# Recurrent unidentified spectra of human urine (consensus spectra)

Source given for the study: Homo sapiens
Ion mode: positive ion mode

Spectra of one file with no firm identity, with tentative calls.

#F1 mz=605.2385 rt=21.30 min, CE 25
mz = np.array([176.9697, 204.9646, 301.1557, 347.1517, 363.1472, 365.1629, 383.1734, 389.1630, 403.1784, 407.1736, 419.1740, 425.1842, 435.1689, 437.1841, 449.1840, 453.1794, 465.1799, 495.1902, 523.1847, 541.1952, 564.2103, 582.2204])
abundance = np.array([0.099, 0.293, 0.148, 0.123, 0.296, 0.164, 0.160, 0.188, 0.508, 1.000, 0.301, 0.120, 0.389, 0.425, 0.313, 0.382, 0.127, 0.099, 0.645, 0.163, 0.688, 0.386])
Ion formula probably C33H34N4NaO6+. Estimated probability 0.54.
Annotated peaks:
  301.1557 C17H21N2O3+
  363.1472 C23H20N2NaO+
  365.1629 C23H22N2NaO+
  383.1734 C23H24N2NaO2+
  389.1630 C25H22N2NaO+
  403.1784 C26H24N2NaO+
  407.1736 C25H24N2NaO2+
  419.1740 C26H24N2NaO2+
  425.1842 C25H26N2NaO3+
  435.1689 C26H24N2NaO3+
  437.1841 C26H26N2NaO3+
  453.1794 C26H26N2NaO4+
  465.1799 C27H26N2NaO4+
  495.1902 C28H28N2NaO5+
  523.1847 C29H28N2NaO6+ (C4H6N2 lost)
  564.2103 C31H31N3NaO6+ (C2H3N lost)

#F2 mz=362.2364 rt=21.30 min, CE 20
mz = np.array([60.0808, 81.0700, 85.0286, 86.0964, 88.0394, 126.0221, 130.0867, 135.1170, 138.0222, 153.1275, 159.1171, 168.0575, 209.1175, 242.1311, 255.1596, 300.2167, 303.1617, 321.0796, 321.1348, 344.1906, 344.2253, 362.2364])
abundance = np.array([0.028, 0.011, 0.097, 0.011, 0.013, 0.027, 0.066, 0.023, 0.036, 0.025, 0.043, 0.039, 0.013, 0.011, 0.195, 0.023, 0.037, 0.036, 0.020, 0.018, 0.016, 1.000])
Ion formula probably C18H36NO4S+. This scan alone may not settle the call. Estimated probability 0.79.
Annotated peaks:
  60.0808 C3H10N+
  81.0700 C6H9+
  85.0286 C4H5O2+
  86.0964 C5H12N+
  88.0394 C3H6NO2+
  126.0221 C2H8NO3S+
  130.0867 C6H12NO2+
  135.1170 C10H15+
  138.0222 C3H8NO3S+
  153.1275 C10H17O+
  159.1171 C12H15+
  255.1596 C14H23O4+
  300.2167 C16H30NO4+ (C2H6S lost)
  344.2253 C18H34NO3S+ (H2O lost)
  362.2364 precursor
Ranked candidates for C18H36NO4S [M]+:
  C[N+](C)(C)CC(CC(=O)O)OC(=O)CCCCCCCCCCS (in silico) 6%
  CSCCCCCCCCCC(=O)OC(CC(=O)O)C[N+](C)(C)C (in silico) 6%
  not listed 88%

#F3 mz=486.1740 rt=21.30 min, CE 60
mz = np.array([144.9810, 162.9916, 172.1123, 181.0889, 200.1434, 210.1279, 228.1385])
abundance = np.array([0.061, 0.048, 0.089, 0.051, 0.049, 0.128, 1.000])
[M+Na]+ of C23H29NO9; a weak lead is CCc1cccc2c3c([nH]c12)C(CC)(CC(=O)OC1OC(C(=O)O)C(O)C(O)C1O)OCC3 or something close to it. This scan alone may not settle the call. Estimated probability 0.55.
Annotated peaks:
  172.1123 C12H14N+
  200.1434 C14H18N+
  210.1279 C15H16N+
  228.1385 C15H18NO+
Ranked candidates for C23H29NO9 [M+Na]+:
  CCc1cccc2c3c([nH]c12)C(CC)(CC(=O)OC1OC(C(=O)O)C(O)C(O)C1O)OCC3 55%
  not listed 45%

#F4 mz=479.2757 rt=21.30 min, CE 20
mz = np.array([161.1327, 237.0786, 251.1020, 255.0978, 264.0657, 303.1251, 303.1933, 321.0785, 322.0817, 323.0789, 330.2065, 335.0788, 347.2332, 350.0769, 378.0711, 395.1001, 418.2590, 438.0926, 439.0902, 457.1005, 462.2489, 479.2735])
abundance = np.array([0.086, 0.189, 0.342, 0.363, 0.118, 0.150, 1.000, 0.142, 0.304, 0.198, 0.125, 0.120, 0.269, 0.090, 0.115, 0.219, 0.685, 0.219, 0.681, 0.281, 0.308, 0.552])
Composition C25H39N2O7+; not identified further. This scan alone may not settle the call.

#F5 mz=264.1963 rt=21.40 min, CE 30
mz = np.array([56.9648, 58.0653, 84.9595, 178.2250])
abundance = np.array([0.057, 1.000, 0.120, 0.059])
Low-mass fragments fit 58.0653 C3H8N+. Tentative formulas, best first: C16H26NO2+, score 0.20.

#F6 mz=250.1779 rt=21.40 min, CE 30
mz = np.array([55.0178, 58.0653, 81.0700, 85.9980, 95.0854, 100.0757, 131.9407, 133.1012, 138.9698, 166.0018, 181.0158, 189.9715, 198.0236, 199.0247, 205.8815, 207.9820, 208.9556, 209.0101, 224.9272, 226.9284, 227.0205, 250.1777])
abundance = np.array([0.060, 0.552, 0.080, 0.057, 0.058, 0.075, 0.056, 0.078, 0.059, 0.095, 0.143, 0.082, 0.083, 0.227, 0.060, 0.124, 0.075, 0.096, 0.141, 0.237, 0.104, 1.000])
Low-mass fragments fit 100.0757 C5H10NO+, 95.0854 C7H11+, 81.0700 C6H9+, 58.0653 C3H8N+, 55.0178 C3H3O+.

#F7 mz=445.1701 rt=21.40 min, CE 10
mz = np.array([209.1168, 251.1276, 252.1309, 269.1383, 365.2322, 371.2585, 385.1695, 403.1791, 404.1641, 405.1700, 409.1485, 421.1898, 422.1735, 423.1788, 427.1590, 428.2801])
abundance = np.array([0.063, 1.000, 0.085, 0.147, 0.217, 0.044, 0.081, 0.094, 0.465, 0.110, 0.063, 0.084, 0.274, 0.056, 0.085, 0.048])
Ion formula probably C20H29O11+. This scan alone may not settle the call. Estimated probability 0.69.
Annotated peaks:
  209.1168 C12H17O3+
  251.1276 C14H19O4+
  269.1383 C14H21O5+
Ranked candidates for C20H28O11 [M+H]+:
  CC12CCC(C(=O)OC3OC(C(=O)O)C(O)C(O)C3O)C(CCC(=O)O)C1CCC2=O 18%
  not listed 82%

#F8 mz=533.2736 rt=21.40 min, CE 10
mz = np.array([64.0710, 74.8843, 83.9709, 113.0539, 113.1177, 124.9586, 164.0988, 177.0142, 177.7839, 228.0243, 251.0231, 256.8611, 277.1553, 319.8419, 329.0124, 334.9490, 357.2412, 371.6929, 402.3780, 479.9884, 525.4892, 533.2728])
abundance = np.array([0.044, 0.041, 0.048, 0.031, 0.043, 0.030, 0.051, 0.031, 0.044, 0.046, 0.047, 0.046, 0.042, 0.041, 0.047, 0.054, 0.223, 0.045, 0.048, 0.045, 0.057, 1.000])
Composition C27H42NaO9+; not identified further. This scan alone may not settle the call.

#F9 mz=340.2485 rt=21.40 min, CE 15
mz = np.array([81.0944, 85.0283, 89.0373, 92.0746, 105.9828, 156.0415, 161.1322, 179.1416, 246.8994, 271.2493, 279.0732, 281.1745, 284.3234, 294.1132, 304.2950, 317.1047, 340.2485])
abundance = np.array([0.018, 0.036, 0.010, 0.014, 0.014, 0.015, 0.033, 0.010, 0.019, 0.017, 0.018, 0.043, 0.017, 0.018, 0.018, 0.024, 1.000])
Composition C19H34NO4+; not identified further.

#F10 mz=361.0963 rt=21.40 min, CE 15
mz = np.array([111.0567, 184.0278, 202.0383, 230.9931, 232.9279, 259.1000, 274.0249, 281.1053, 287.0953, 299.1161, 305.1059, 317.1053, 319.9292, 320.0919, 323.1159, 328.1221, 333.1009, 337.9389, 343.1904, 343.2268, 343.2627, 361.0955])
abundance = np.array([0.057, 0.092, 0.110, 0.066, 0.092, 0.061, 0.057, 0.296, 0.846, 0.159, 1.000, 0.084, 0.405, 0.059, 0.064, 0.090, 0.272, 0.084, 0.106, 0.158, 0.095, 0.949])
Precursor loses CO to 333.1009, C2H2O3 to 287.0953.

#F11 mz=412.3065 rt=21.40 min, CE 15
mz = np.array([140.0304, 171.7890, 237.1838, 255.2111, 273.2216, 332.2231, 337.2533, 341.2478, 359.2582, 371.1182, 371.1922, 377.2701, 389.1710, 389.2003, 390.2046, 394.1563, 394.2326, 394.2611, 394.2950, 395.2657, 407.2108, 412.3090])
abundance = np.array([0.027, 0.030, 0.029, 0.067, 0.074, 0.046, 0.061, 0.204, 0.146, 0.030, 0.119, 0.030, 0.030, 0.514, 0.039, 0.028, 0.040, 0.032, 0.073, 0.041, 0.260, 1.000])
Precursor loses H2O to 394.2950.

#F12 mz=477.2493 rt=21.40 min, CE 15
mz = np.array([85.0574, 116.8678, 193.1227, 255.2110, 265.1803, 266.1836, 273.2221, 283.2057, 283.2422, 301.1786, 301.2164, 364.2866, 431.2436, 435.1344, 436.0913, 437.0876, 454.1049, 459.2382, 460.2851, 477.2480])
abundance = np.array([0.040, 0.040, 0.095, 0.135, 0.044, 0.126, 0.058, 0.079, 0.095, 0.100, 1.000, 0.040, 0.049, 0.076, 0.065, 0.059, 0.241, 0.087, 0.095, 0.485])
Ion formula probably C26H37O8+. Estimated probability 0.66.
Annotated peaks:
  193.1227 C12H17O2+
  255.2110 C19H27+
  265.1803 C16H25O3+
  273.2221 C19H29O+
  283.2057 C20H27O+
  283.2422 C21H31+
  301.2164 C20H29O2+
  431.2436 C25H35O6+ (CH2O2 lost)
  459.2382 C26H35O7+ (H2O lost)
  477.2480 precursor

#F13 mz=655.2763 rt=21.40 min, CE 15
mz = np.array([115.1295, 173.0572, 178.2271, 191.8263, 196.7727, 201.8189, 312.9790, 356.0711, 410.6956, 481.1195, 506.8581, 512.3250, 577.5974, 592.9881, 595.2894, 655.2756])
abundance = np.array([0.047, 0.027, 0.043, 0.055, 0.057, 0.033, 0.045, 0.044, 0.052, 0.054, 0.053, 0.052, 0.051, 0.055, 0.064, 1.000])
Ion formula probably C36H39N4O8+. This scan alone may not settle the call.

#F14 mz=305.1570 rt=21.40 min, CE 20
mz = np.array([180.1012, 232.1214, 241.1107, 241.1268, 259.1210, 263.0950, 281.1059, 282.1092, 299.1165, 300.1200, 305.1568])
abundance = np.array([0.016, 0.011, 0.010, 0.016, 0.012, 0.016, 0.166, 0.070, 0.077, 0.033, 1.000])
Composition C12H26NaO7+; not identified further. Another ion of the same compound would help confirm this.

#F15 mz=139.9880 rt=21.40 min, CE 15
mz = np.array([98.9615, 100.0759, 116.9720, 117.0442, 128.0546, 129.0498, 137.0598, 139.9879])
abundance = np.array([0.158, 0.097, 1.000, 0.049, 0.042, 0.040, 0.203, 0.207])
Reads as inorganic or metal-containing ion. Estimated probability 0.80.

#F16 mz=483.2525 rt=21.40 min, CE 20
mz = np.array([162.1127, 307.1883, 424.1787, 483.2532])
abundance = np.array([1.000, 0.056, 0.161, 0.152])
Precursor loses C3H9N to 424.1787. Low-mass fragments fit 162.1127 C7H16NO3+.

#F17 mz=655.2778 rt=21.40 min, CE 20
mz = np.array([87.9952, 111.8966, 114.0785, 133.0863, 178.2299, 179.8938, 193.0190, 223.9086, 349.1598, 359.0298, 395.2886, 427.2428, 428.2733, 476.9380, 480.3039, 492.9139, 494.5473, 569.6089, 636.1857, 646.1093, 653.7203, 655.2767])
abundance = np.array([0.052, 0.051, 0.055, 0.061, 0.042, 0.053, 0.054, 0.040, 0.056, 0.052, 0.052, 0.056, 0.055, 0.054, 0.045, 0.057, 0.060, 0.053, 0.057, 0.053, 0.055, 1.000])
Ion formula probably C36H39N4O8+. This scan alone may not settle the call.

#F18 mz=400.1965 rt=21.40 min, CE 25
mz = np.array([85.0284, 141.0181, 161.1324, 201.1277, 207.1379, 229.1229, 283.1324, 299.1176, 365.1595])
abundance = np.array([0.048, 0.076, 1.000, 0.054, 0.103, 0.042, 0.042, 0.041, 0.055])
[M+NH4]+ of C19H26O8; probably CC(C)Cc1ccc(C(C)C(=O)OC2OC(C(=O)O)C(O)C(O)C2O)cc1 or a near isomer. Class: Organooxygen compounds. Estimated probability 0.70.
Annotated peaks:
  85.0284 C4H5O2+
  141.0181 C6H5O4+
  161.1324 C12H17+
  201.1277 C14H17O+
  207.1379 C13H19O2+
  283.1324 C18H19O3+
  365.1595 C19H25O7+ (H2O + NH3 lost)
Ranked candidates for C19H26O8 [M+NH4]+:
  CC(C)Cc1ccc(C(C)C(=O)OC2OC(C(=O)O)C(O)C(O)C2O)cc1 70%
  not listed 30%

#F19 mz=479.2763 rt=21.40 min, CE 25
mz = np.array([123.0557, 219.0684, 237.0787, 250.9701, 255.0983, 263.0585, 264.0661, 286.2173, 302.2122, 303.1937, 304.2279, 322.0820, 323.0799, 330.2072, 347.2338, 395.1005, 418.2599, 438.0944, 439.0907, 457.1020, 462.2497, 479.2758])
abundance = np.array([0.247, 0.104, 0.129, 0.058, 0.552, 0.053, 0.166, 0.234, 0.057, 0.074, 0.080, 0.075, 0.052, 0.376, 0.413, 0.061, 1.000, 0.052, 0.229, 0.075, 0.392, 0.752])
Ion C25H39N2O7+, likely [M]+ of C25H39N2O7; structure open. This scan alone may not settle the call. Estimated probability 0.78.
Annotated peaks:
  123.0557 C6H7N2O+
  219.0684 C15H9NO+•
  237.0787 C15H11NO2+•
  255.0983 C11H15N2O5+
  286.2173 C19H28NO+
  302.2122 C19H28NO2+
  304.2279 C19H30NO2+
  330.2072 C20H28NO3+
  347.2338 C20H31N2O3+
  418.2599 C24H36NO5+ (CH3NO2 lost)
  462.2497 C25H36NO7+ (NH3 lost)
  479.2758 precursor

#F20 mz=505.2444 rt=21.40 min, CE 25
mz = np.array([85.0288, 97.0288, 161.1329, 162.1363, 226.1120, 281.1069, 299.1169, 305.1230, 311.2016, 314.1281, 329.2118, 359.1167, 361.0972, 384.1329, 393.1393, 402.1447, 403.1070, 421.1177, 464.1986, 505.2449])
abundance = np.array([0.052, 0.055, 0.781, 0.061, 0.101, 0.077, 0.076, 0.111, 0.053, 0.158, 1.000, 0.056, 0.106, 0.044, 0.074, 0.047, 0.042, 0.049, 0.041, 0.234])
Ion formula probably C27H37O9+. Estimated probability 0.80.
Annotated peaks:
  85.0288 C4H5O2+
  97.0288 C5H5O2+
  161.1329 C12H17+
  305.1230 C13H21O8+
  311.2016 C21H27O2+
  329.2118 C21H29O3+
  505.2449 precursor

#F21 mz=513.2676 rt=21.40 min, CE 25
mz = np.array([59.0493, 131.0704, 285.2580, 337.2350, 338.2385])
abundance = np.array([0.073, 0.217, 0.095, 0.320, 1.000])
Precursor loses C6H8O6 to 337.2350. Low-mass fragments fit 131.0704 C6H11O3+, 59.0493 C3H7O+.

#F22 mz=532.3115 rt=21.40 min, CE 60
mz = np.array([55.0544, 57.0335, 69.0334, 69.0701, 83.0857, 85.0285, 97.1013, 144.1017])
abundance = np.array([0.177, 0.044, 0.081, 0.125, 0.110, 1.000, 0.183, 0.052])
Ion formula probably C26H46NO10+. This scan alone may not settle the call. Estimated probability 0.72.
Annotated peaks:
  55.0544 C4H7+
  57.0335 C3H5O+
  69.0334 C4H5O+
  69.0701 C5H9+
  83.0857 C6H11+
  85.0285 C4H5O2+
  97.1013 C7H13+
  144.1017 C7H14NO2+
